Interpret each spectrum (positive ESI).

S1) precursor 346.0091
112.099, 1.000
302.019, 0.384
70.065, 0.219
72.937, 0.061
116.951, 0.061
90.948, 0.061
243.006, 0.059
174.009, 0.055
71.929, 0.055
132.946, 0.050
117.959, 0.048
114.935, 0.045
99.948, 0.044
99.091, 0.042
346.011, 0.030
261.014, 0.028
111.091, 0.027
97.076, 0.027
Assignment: Losses from the precursor: CO2 to 302.019. Low-mass fragments fit 70.065 C4H8N+. Possible markers: 70.065 (proline immonium). It comes off at 5.1 min.

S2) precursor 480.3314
480.330, 1.000 [C27H46NO6+ precursor]
316.263, 0.683 [C21H34NO+]
317.266, 0.079
435.944, 0.053
287.833, 0.051
411.075, 0.051
101.122, 0.045
227.289, 0.045
404.360, 0.043
198.927, 0.041
86.123, 0.038
Assignment: Best ion formula, uncertain: C27H46NO6+. This scan alone may not settle the call. Confidence 0.90. It comes off at 4.7 min.

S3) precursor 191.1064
191.106, 1.000 [C12H15O2+ precursor]
149.060, 0.690 [C9H9O2+ loss of C3H6]
167.951, 0.207
131.049, 0.084 [C9H7O+ loss of C3H8O]
168.946, 0.078
149.023, 0.076
149.941, 0.051
118.042, 0.049
176.809, 0.044
105.109, 0.041
133.066, 0.039
63.093, 0.036
Assignment: Ion formula C12H15O2+; adduct and structure open. This scan alone may not settle the call. Confidence 0.98. It comes off at 5.2 min.
Structure candidates for C12H14O2 [M+H]+, most likely first: 32% Isopropyl cinnamate, CC(C)OC(=O)C=Cc1ccccc1; 15% Propyl cinnamate, CCCOC(=O)C=Cc1ccccc1; 3% 3-[4-(methylethyl)phenyl]prop-2-enoic acid, CC(C)c1ccc(C=CC(=O)O)cc1; 50% none of these

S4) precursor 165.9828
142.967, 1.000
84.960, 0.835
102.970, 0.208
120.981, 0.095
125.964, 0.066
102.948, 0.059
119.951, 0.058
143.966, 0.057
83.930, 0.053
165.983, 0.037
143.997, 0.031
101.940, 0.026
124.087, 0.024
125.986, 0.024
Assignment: Reads as inorganic or metal-containing ion. Confidence 0.80. It comes off at 4.8 min.

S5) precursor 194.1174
194.117, 1.000 [C11H16NO2+ precursor]
135.044, 0.604 [C8H7O2+ loss of C3H9N]
58.066, 0.180 [C3H8N+]
71.952, 0.153
111.968, 0.135
130.989, 0.080
129.979, 0.064
112.978, 0.043
107.049, 0.036 [C7H7O+ loss of C4H9NO]
136.047, 0.028
70.942, 0.027
148.977, 0.020
Assignment: Ion C11H16NO2+, likely [M]+ of C11H16NO2; structure open. Confidence 0.81. It comes off at 4.7 min.
Structure candidates for C11H16NO2 [M]+, most likely first: 48% (4-carboxyphenyl)methyl-trimethylazanium, C[N+](C)(C)Cc1ccc(C(=O)O)cc1; 3% (3-carboxyphenyl)methyl-trimethylazanium, C[N+](C)(C)Cc1cccc(C(=O)O)c1; 49% none of these

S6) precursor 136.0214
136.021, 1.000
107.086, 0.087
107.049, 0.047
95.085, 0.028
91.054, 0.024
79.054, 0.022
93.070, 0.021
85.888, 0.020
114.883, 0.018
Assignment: Best ion formula, uncertain: C7H6NS+. This scan alone may not settle the call. It comes off at 4.9 min.

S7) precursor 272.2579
272.258, 1.000 [C16H34NO2+ precursor]
104.070, 0.260 [C4H10NO2+]
58.066, 0.164 [C3H8N+]
254.248, 0.097 [C16H32NO+ loss of H2O]
57.070, 0.070 [C4H9+]
71.086, 0.043 [C5H11+]
85.101, 0.020 [C6H13+]
100.075, 0.014 [C5H10NO+]
86.060, 0.011 [C4H8NO+]
84.960, 0.006
192.910, 0.005
255.251, 0.005
Assignment: Likely 2-(Dodecyldimethylammonio)acetate, CCCCCCCCCCCC[N+](C)(C)CC(=O)[O-] or a close isomer (C16H33NO2, [M+H]+). Likely class: Carboxylic acids and derivatives. Confidence 0.81. It comes off at 5.2 min.
Structure candidates for C16H33NO2 [M+H]+, most likely first: 81% 2-(Dodecyldimethylammonio)acetate, CCCCCCCCCCCC[N+](C)(C)CC(=O)[O-]; 19% none of these

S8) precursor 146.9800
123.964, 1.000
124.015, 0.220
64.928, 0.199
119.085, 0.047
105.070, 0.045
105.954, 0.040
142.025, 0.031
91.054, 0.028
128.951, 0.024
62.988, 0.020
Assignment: Reads as inorganic or metal-containing ion. This scan alone may not settle the call. Confidence 0.78. It comes off at 5.2 min.

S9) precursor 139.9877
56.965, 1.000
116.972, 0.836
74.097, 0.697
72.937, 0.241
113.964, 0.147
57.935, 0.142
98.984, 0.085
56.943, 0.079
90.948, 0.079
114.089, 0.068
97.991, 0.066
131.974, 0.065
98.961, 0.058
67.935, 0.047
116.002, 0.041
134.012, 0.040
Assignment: Reads as inorganic or metal-containing ion. Confidence 0.80. It comes off at 5.2 min.

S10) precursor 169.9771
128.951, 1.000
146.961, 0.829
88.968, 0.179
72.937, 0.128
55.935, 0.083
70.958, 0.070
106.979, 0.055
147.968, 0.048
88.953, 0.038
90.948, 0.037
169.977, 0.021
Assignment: Reads as inorganic or metal-containing ion. Confidence 0.80. It comes off at 5.1 min.

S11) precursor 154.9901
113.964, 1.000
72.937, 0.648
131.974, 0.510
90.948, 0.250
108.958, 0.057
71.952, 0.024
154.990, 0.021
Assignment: Reads as inorganic or metal-containing ion. Confidence 0.80. It comes off at 4.8 min.

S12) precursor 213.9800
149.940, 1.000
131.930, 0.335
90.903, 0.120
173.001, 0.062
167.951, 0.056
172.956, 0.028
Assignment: Reads as inorganic or metal-containing ion. Confidence 0.80. It comes off at 5.3 min.

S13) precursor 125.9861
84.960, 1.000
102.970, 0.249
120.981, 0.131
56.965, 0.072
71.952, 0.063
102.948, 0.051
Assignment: Likely calcium adduct ion: CaC3H4NO2+. Confidence 0.65. It comes off at 5.1 min.

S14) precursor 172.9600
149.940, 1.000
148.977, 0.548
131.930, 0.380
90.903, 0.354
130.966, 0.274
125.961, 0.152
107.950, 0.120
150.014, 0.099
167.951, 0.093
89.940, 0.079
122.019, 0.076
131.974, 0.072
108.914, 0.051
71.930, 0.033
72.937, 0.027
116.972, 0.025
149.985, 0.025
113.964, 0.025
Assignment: Reads as inorganic or metal-containing ion. Confidence 0.80. It comes off at 5.3 min.

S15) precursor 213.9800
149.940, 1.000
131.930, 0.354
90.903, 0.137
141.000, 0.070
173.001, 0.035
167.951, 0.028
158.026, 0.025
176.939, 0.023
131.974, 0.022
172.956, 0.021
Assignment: Reads as inorganic or metal-containing ion. Confidence 0.80. It comes off at 4.7 min.

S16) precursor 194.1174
194.117, 1.000 [C11H16NO2+ precursor]
135.044, 0.699 [C8H7O2+ loss of C3H9N]
111.968, 0.221
58.066, 0.218 [C3H8N+]
71.952, 0.154
129.979, 0.101
130.989, 0.078
112.978, 0.048
148.977, 0.047
70.942, 0.039
107.049, 0.030 [C7H7O+ loss of C4H9NO]
136.047, 0.027
112.967, 0.026
130.967, 0.022
Assignment: Ion C11H16NO2+, likely [M]+ of C11H16NO2; structure open. Confidence 0.81. It comes off at 5.2 min.
Structure candidates for C11H16NO2 [M]+, most likely first: 48% (4-carboxyphenyl)methyl-trimethylazanium, C[N+](C)(C)Cc1ccc(C(=O)O)cc1; 3% (3-carboxyphenyl)methyl-trimethylazanium, C[N+](C)(C)Cc1cccc(C(=O)O)c1; 49% none of these

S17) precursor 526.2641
287.200, 1.000 [C19H27O2+]
205.122, 0.733 [C13H17O2+]
191.106, 0.516 [C12H15O2+]
141.018, 0.467 [C6H5O4+]
463.231, 0.362 [C25H35O8+ loss of CH5NO2]
245.153, 0.126 [C16H21O2+]
165.092, 0.125
85.028, 0.118 [C4H5O2+]
113.023, 0.116 [C5H5O3+]
174.962, 0.075
229.877, 0.070
342.968, 0.065
423.154, 0.064
217.123, 0.062 [C14H17O2+]
175.921, 0.056
Assignment: Ion C26H40NO10+, likely [M+NH4]+ of C26H36O10; structure open. Likely class: Prenol lipids. Confidence 0.85. It comes off at 5.2 min.

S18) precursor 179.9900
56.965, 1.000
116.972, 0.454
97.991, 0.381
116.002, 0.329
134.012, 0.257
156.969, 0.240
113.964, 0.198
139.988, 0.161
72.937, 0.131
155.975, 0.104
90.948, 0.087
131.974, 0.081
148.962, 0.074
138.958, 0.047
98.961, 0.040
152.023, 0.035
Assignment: Reads as inorganic or metal-containing ion. Confidence 0.80. It comes off at 5.3 min.

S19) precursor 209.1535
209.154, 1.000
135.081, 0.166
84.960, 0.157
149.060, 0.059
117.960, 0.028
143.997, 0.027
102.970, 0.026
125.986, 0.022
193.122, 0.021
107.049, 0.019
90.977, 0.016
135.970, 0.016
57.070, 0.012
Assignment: Ion C13H21O2+, likely [M+H]+ of C13H20O2; structure open. It comes off at 5.1 min.

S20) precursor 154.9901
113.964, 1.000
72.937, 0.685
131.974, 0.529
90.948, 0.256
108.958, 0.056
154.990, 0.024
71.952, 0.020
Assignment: Reads as inorganic or metal-containing ion. Confidence 0.80. It comes off at 5.3 min.

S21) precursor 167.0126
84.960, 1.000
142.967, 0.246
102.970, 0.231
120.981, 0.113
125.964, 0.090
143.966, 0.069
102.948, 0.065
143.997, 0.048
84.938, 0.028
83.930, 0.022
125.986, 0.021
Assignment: Reads as inorganic or metal-containing ion. Confidence 0.80. It comes off at 5.0 min.

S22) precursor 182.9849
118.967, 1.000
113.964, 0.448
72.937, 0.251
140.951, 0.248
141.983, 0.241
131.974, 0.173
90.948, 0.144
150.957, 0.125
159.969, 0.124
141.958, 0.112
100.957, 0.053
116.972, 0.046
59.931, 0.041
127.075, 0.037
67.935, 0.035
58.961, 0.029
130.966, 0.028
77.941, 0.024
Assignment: Reads as inorganic or metal-containing ion. Confidence 0.80. It comes off at 5.0 min.

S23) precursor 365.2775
365.277, 1.000 [C19H38N2NaO3+ precursor]
307.271, 0.510 [C17H36N2NaO+ loss of C2H2O2]
126.053, 0.416 [C4H9NNaO2+]
319.142, 0.390
262.214, 0.357 [C15H29NNaO+]
240.232, 0.352 [C15H30NO+]
301.131, 0.302
69.045, 0.234 [C3H5N2+]
204.154, 0.042
283.122, 0.039
152.047, 0.038
184.035, 0.038
199.070, 0.032
57.070, 0.032 [C4H9+]
63.896, 0.029
61.934, 0.029
Assignment: Likely Lauramidopropyl betaine, CCCCCCCCCCCC(=O)NCCC[N+](C)(C)CC(=O)[O-] or a close isomer (C19H38N2O3, [M+Na]+). Likely class: Carboxylic acids and derivatives. Confidence 0.88. It comes off at 4.9 min.
Structure candidates for C19H38N2O3 [M+Na]+, most likely first: 88% Lauramidopropyl betaine, CCCCCCCCCCCC(=O)NCCC[N+](C)(C)CC(=O)[O-]; 12% none of these

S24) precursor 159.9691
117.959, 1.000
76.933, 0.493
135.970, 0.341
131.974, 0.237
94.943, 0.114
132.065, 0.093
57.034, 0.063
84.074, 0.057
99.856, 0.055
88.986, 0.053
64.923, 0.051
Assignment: Reads as inorganic or metal-containing ion. Confidence 0.80. It comes off at 4.8 min.

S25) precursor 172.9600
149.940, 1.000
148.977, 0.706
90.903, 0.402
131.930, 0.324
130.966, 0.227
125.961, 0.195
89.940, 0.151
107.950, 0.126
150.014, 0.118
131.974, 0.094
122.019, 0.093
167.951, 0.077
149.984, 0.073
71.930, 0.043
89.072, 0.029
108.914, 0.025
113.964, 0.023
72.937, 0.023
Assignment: Reads as inorganic or metal-containing ion. Confidence 0.80. It comes off at 4.8 min.

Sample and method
Sample origin: Homo sapiens
MS platform: Q Exactive
Preparation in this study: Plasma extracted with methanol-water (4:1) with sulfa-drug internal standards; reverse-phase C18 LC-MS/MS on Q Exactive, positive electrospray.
Sampling clock time: 23:15
Material: blood plasma
Clinical group: sleep deprivation
Method: C18 positive mode Q Exactive
Time: Visit2
Extract: methanol-water (4:1)
Data set: ONR Primary - Human-Plasma
